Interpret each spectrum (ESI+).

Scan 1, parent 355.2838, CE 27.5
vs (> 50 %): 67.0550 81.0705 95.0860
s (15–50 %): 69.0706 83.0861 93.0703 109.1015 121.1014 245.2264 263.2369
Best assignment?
Ion C21H39O4+, likely [M+H]+ of C21H38O4; structure open.
Fragment ions: 263.2369 = C18H31O+; 245.2264 = C18H29+; 121.1014 = C9H13+; 109.1015 = C8H13+; 95.0860 = C7H11+; 93.0703 = C7H9+; 83.0861 = C6H11+; 81.0705 = C6H9+; 69.0706 = C5H9+; 67.0550 = C5H7+

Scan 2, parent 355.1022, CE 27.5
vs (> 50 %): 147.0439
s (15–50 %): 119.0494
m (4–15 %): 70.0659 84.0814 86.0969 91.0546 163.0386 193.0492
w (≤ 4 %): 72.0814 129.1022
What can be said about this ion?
Ion C16H19O9+, likely [M+H]+ of C16H18O9; structure open.
Possible structures for C16H18O9 [M+H]+ (probability): O=C(C=Cc1ccc(O)cc1)OC1C(O)C(O)CC(O)(C(=O)O)C1O: 0.13; none of these: 0.87
Fragment ions: 193.0492 = C10H9O4+; 163.0386 = C9H7O3+; 147.0439 = C9H7O2+; 119.0494 = C8H7O+; 91.0546 = C7H7+

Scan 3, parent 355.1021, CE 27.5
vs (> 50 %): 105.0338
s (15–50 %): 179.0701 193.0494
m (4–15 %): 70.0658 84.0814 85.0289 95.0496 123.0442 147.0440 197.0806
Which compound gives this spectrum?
[M+H-H2O]+ of C16H20O10; a weak lead is O=C(OCC(O)COC1OC(C(=O)O)C(O)C(O)C1O)c1ccccc1 or something close to it. Class: Organooxygen compounds.
Possible structures for C16H20O10 [M+H-H2O]+ (probability): O=C(OCC(O)COC1OC(C(=O)O)C(O)C(O)C1O)c1ccccc1: 0.58; O=C(OCC(CO)OC1OC(C(=O)O)C(O)C(O)C1O)c1ccccc1 (in silico): 0.04; none of these: 0.38
Fragment ions: 197.0806 = C10H13O4+; 193.0494 = C10H9O4+; 179.0701 = C10H11O3+; 147.0440 = C9H7O2+; 123.0442 = C7H7O2+; 105.0338 = C7H5O+; 95.0496 = C6H7O+; 85.0289 = C4H5O2+

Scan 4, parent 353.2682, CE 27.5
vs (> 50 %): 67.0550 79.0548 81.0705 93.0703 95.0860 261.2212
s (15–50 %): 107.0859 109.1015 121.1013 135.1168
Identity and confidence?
Tentatively the lipid MG 18:3 (C21H36O4, [M+H]+).
Fragment ions: 261.2212 = C18H29O+; 135.1168 = C10H15+; 121.1013 = C9H13+; 109.1015 = C8H13+; 107.0859 = C8H11+; 95.0860 = C7H11+; 93.0703 = C7H9+; 81.0705 = C6H9+; 79.0548 = C6H7+; 67.0550 = C5H7+

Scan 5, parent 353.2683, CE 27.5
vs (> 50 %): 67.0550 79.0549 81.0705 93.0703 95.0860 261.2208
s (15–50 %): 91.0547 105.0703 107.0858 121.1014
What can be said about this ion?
Tentatively the lipid MG 18:3 (C21H36O4, [M+H]+).
Fragment ions: 261.2208 = C18H29O+; 121.1014 = C9H13+; 107.0858 = C8H11+; 105.0703 = C8H9+; 95.0860 = C7H11+; 93.0703 = C7H9+; 91.0547 = C7H7+; 81.0705 = C6H9+; 79.0549 = C6H7+; 67.0550 = C5H7+

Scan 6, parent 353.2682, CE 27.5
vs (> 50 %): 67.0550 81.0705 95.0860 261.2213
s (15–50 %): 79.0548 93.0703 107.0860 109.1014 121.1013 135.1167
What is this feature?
Tentatively the lipid MG 18:3 (C21H36O4, [M+H]+).
Fragment ions: 261.2213 = C18H29O+; 135.1167 = C10H15+; 121.1013 = C9H13+; 109.1014 = C8H13+; 107.0860 = C8H11+; 95.0860 = C7H11+; 93.0703 = C7H9+; 81.0705 = C6H9+; 79.0548 = C6H7+; 67.0550 = C5H7+

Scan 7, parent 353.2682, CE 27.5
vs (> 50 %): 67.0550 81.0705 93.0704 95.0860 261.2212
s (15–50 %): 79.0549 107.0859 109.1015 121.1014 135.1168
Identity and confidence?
Tentatively the lipid MG 18:3 (C21H36O4, [M+H]+).
Fragment ions: 261.2212 = C18H29O+; 135.1168 = C10H15+; 121.1014 = C9H13+; 109.1015 = C8H13+; 107.0859 = C8H11+; 95.0860 = C7H11+; 93.0704 = C7H9+; 81.0705 = C6H9+; 79.0549 = C6H7+; 67.0550 = C5H7+

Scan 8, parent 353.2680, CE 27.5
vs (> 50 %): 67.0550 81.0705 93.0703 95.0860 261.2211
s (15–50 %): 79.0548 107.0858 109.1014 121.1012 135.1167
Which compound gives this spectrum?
Tentatively the lipid MG 18:3 (C21H36O4, [M+H]+).
Fragment ions: 261.2211 = C18H29O+; 135.1167 = C10H15+; 121.1012 = C9H13+; 109.1014 = C8H13+; 107.0858 = C8H11+; 95.0860 = C7H11+; 93.0703 = C7H9+; 81.0705 = C6H9+; 79.0548 = C6H7+; 67.0550 = C5H7+

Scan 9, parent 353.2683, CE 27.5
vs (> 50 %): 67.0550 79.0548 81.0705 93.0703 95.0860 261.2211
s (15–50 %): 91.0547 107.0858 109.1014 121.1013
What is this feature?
Tentatively the lipid MG 18:3 (C21H36O4, [M+H]+).
Fragment ions: 261.2211 = C18H29O+; 121.1013 = C9H13+; 109.1014 = C8H13+; 107.0858 = C8H11+; 95.0860 = C7H11+; 93.0703 = C7H9+; 91.0547 = C7H7+; 81.0705 = C6H9+; 79.0548 = C6H7+; 67.0550 = C5H7+

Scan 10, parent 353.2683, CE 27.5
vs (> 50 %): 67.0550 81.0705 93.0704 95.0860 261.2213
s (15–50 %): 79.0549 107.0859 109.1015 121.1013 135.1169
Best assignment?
Tentatively the lipid MG 18:3 (C21H36O4, [M+H]+).
Fragment ions: 261.2213 = C18H29O+; 135.1169 = C10H15+; 121.1013 = C9H13+; 109.1015 = C8H13+; 107.0859 = C8H11+; 95.0860 = C7H11+; 93.0704 = C7H9+; 81.0705 = C6H9+; 79.0549 = C6H7+; 67.0550 = C5H7+

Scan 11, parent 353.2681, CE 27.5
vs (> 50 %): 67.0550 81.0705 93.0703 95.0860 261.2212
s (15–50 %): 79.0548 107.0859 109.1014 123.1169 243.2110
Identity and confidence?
Tentatively the lipid MG 18:3 (C21H36O4, [M+H]+).
Fragment ions: 261.2212 = C18H29O+; 243.2110 = C18H27+; 123.1169 = C9H15+; 109.1014 = C8H13+; 107.0859 = C8H11+; 95.0860 = C7H11+; 93.0703 = C7H9+; 81.0705 = C6H9+; 79.0548 = C6H7+; 67.0550 = C5H7+

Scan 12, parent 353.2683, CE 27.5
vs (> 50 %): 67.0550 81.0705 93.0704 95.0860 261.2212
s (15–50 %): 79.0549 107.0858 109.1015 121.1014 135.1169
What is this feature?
Tentatively the lipid MG 18:3 (C21H36O4, [M+H]+).
Fragment ions: 261.2212 = C18H29O+; 135.1169 = C10H15+; 121.1014 = C9H13+; 109.1015 = C8H13+; 107.0858 = C8H11+; 95.0860 = C7H11+; 93.0704 = C7H9+; 81.0705 = C6H9+; 79.0549 = C6H7+; 67.0550 = C5H7+

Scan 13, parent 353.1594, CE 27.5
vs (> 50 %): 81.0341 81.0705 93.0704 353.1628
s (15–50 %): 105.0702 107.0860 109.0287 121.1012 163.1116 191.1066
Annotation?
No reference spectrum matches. Formula: undetermined. Losses from the precursor: C6H10O5 to 191.1066. By mass alone: 163.1116 C11H15O+, 121.1012 C9H13+, 109.0287 C6H5O2+, 107.0860 C8H11+, 105.0702 C8H9+, 93.0704 C7H9+.

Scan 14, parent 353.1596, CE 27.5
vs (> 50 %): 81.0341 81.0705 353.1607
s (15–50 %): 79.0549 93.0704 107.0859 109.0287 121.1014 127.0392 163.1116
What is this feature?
Ion C18H25O7+, likely [M+H]+ of C18H24O7; structure open.
Fragment ions: 353.1607 = C18H25O7+ precursor; 163.1116 = C11H15O+; 127.0392 = C6H7O3+; 121.1014 = C9H13+; 109.0287 = C6H5O2+; 107.0859 = C8H11+; 93.0704 = C7H9+; 81.0705 = C6H9+; 81.0341 = C5H5O+; 79.0549 = C6H7+

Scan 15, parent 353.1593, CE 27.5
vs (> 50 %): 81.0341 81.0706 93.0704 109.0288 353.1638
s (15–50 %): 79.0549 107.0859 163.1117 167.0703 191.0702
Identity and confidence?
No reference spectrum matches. Formula: undetermined. By mass alone: 163.1117 C11H15O+, 109.0288 C6H5O2+, 107.0859 C8H11+, 93.0704 C7H9+.

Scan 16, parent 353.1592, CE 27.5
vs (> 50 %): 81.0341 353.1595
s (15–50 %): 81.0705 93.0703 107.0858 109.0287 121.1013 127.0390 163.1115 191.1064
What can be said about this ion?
Ion C18H25O7+, likely [M+H]+ of C18H24O7; structure open.
Fragment ions: 353.1595 = C18H25O7+ precursor; 191.1064 = C12H15O2+; 163.1115 = C11H15O+; 127.0390 = C6H7O3+; 121.1013 = C9H13+; 109.0287 = C6H5O2+; 107.0858 = C8H11+; 93.0703 = C7H9+; 81.0705 = C6H9+; 81.0341 = C5H5O+

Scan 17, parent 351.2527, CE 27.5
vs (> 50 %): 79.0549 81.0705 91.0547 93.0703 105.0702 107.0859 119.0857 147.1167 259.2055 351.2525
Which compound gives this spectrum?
Ion C21H35O4+, likely [M+H]+ of C21H34O4; structure open.
Fragment ions: 351.2525 = C21H35O4+ precursor; 259.2055 = C18H27O+; 147.1167 = C11H15+; 119.0857 = C9H11+; 107.0859 = C8H11+; 105.0702 = C8H9+; 93.0703 = C7H9+; 91.0547 = C7H7+; 81.0705 = C6H9+; 79.0549 = C6H7+

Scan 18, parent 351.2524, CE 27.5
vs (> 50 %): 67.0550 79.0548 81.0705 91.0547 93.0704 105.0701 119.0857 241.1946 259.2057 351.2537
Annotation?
Tentatively the lipid MG 18:4 (C21H34O4, [M+H]+).
Fragment ions: 351.2537 = C21H35O4+ precursor; 259.2057 = C18H27O+; 241.1946 = C18H25+; 119.0857 = C9H11+; 105.0701 = C8H9+; 93.0704 = C7H9+; 91.0547 = C7H7+; 81.0705 = C6H9+; 79.0548 = C6H7+; 67.0550 = C5H7+

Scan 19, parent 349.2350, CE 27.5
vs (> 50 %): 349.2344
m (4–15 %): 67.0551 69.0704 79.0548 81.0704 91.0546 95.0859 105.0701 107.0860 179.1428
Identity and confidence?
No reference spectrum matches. Formula: undetermined. By mass alone: 107.0860 C8H11+, 105.0701 C8H9+, 95.0859 C7H11+, 91.0546 C7H7+, 81.0704 C6H9+, 79.0548 C6H7+, 69.0704 C5H9+. Commonly read as 91.0546 (benzyl or tropylium), though other structures fit.

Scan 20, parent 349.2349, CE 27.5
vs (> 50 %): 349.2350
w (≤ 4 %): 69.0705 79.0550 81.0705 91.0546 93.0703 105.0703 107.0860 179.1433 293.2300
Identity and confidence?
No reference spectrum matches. Formula: undetermined. By mass alone: 107.0860 C8H11+, 105.0703 C8H9+, 93.0703 C7H9+, 91.0546 C7H7+. Commonly read as 91.0546 (benzyl or tropylium), though other structures fit.

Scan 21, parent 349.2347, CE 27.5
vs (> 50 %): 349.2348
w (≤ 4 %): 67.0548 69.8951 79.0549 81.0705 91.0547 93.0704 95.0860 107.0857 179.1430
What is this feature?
Ion C19H34NaO4+, likely [M+Na]+ of C19H34O4; structure open.
Fragment ions: 349.2348 = C19H34NaO4+ precursor; 179.1430 = C12H19O+; 107.0857 = C8H11+; 95.0860 = C7H11+; 93.0704 = C7H9+; 91.0547 = C7H7+; 81.0705 = C6H9+; 79.0549 = C6H7+; 67.0548 = C5H7+

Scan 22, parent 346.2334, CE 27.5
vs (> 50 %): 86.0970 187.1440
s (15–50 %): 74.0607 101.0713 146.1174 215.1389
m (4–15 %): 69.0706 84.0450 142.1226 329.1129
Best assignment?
[M+H]+ of C16H31N3O5; a weak lead is Thr-Leu-Ile, CCC(C)C(NC(=O)C(CC(C)C)NC(=O)C(N)C(C)O)C(=O)O or something close to it. Class: Polypeptides.
Possible structures for C16H31N3O5 [M+H]+ (probability): Thr-Ile-Ile, CCC(C)C(NC(=O)C(NC(=O)C(N)C(C)O)C(C)CC)C(=O)O: 0.13; Thr-Ile-Leu, CCC(C)C(NC(=O)C(N)C(C)O)C(=O)NC(CC(C)C)C(=O)O: 0.07; Thr-Leu-Ile, CCC(C)C(NC(=O)C(CC(C)C)NC(=O)C(N)C(C)O)C(=O)O: 0.05; none of these: 0.75
Fragment ions: 215.1389 = C10H19N2O3+; 187.1440 = C9H19N2O2+; 146.1174 = C7H16NO2+; 142.1226 = C8H16NO+; 101.0713 = C4H9N2O+; 86.0970 = C5H12N+; 84.0450 = C4H6NO+; 74.0607 = C3H8NO+; 69.0706 = C5H9+

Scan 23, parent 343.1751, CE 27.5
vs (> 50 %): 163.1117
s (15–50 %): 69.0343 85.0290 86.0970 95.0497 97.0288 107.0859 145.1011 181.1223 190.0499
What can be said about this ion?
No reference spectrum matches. Formula: undetermined. Losses from the precursor: C6H10O5 to 181.1223, C6H12O6 to 163.1117. By mass alone: 163.1117 C11H15O+, 145.1011 C11H13+, 107.0859 C8H11+, 97.0288 C5H5O2+, 95.0497 C6H7O+.

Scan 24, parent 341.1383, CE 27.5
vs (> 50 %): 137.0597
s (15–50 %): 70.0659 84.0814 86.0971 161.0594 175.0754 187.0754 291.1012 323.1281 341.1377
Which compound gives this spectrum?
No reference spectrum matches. Formula: undetermined. Losses from the precursor: H2O to 323.1281.

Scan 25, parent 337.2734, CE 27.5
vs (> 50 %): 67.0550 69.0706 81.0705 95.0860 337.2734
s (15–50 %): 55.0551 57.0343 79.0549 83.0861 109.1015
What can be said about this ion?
Probably MG 18:2, C21H38O4, as [M+H-H2O]+.
Fragment ions: 337.2734 = C21H37O3+ precursor; 109.1015 = C8H13+; 95.0860 = C7H11+; 83.0861 = C6H11+; 81.0705 = C6H9+; 79.0549 = C6H7+; 69.0706 = C5H9+; 67.0550 = C5H7+; 57.0343 = C3H5O+; 55.0551 = C4H7+

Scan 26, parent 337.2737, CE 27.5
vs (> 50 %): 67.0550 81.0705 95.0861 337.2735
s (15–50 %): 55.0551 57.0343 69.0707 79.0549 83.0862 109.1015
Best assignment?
Probably MG 18:2, C21H38O4, as [M+H-H2O]+.
Fragment ions: 337.2735 = C21H37O3+ precursor; 109.1015 = C8H13+; 95.0861 = C7H11+; 83.0862 = C6H11+; 81.0705 = C6H9+; 79.0549 = C6H7+; 69.0707 = C5H9+; 67.0550 = C5H7+; 57.0343 = C3H5O+; 55.0551 = C4H7+

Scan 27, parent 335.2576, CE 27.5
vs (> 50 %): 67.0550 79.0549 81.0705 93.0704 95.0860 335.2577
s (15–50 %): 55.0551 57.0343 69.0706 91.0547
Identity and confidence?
Tentatively the lipid MG 18:3 (C21H36O4, [M+H-H2O]+).
Fragment ions: 335.2577 = C21H35O3+ precursor; 95.0860 = C7H11+; 93.0704 = C7H9+; 91.0547 = C7H7+; 81.0705 = C6H9+; 79.0549 = C6H7+; 69.0706 = C5H9+; 67.0550 = C5H7+; 57.0343 = C3H5O+; 55.0551 = C4H7+

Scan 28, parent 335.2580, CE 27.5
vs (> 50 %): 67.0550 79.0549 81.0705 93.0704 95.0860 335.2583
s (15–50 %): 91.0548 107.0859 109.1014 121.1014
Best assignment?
Tentatively the lipid MG 18:3 (C21H36O4, [M+H-H2O]+).
Fragment ions: 335.2583 = C21H35O3+ precursor; 121.1014 = C9H13+; 109.1014 = C8H13+; 107.0859 = C8H11+; 95.0860 = C7H11+; 93.0704 = C7H9+; 91.0548 = C7H7+; 81.0705 = C6H9+; 79.0549 = C6H7+; 67.0550 = C5H7+

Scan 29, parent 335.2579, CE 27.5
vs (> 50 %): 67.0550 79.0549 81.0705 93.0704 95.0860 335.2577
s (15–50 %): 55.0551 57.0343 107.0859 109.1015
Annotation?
Tentatively the lipid MG 18:3 (C21H36O4, [M+H-H2O]+).
Fragment ions: 335.2577 = C21H35O3+ precursor; 109.1015 = C8H13+; 107.0859 = C8H11+; 95.0860 = C7H11+; 93.0704 = C7H9+; 81.0705 = C6H9+; 79.0549 = C6H7+; 67.0550 = C5H7+; 57.0343 = C3H5O+; 55.0551 = C4H7+

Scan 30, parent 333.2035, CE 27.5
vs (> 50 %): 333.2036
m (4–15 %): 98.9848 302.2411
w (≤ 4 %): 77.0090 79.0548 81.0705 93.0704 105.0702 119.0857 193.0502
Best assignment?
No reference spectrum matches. Formula: undetermined. By mass alone: 119.0857 C9H11+, 105.0702 C8H9+, 93.0704 C7H9+.

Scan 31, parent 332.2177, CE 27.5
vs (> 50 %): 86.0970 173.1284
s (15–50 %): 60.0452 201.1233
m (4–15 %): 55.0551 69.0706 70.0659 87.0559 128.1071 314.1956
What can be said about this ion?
[M+H]+ of C15H29N3O5; a weak lead is Ser-Ile-Leu, CCC(C)C(NC(=O)C(N)CO)C(=O)NC(CC(C)C)C(=O)O or something close to it. Class: Carboxylic acids and derivatives.
Possible structures for C15H29N3O5 [M+H]+ (probability): Ser-Ile-Ile, CCC(C)C(NC(=O)C(NC(=O)C(N)CO)C(C)CC)C(=O)O: 0.16; Ser-Ile-Leu, CCC(C)C(NC(=O)C(N)CO)C(=O)NC(CC(C)C)C(=O)O: 0.10; Ser-Leu-Leu, CC(C)CC(NC(=O)C(CC(C)C)NC(=O)C(N)CO)C(=O)O: 0.04; Ser-Leu-Ile, CCC(C)C(NC(=O)C(CC(C)C)NC(=O)C(N)CO)C(=O)O: 0.04; none of these: 0.66
Fragment ions: 201.1233 = C9H17N2O3+; 173.1284 = C8H17N2O2+; 128.1071 = C7H14NO+; 87.0559 = C3H7N2O+; 86.0970 = C5H12N+; 70.0659 = C4H8N+; 69.0706 = C5H9+; 60.0452 = C2H6NO+; 55.0551 = C4H7+

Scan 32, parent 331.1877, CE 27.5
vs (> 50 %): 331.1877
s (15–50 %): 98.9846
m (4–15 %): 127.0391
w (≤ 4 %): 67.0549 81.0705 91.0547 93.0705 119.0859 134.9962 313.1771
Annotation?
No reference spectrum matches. Formula candidates: C18H28NaO4+ (62% of fragment height). By mass alone: 127.0391 C6H7O3+, 119.0859 C9H11+, 91.0547 C7H7+.

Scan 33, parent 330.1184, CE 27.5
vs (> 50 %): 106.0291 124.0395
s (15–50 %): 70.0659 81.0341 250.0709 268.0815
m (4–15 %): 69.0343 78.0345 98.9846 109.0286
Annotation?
Ion C14H20NO8+, likely [M+H]+ of C14H19NO8; structure open.
Possible structures for C14H19NO8 [M+H]+ (probability): O=C(OCC1OC(OCCO)C(O)C(O)C1O)c1cccnc1 (in silico): 0.19; none of these: 0.81
Fragment ions: 268.0815 = C12H14NO6+; 250.0709 = C12H12NO5+; 124.0395 = C6H6NO2+; 109.0286 = C6H5O2+; 106.0291 = C6H4NO+; 81.0341 = C5H5O+; 78.0345 = C5H4N+; 70.0659 = C4H8N+; 69.0343 = C4H5O+

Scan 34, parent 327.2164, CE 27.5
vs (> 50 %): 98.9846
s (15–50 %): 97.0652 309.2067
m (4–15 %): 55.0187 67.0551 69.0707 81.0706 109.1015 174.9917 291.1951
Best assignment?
The ion is C18H31O5+. Some main peaks are unassigned, so the spectrum may be mixed.

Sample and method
Species named by the depositors: Vachellia farnesiana
Instrument: Q Exactive
Project: Reference metabolome of Vachellia farnesiana, several tissues, redundant spectra removed
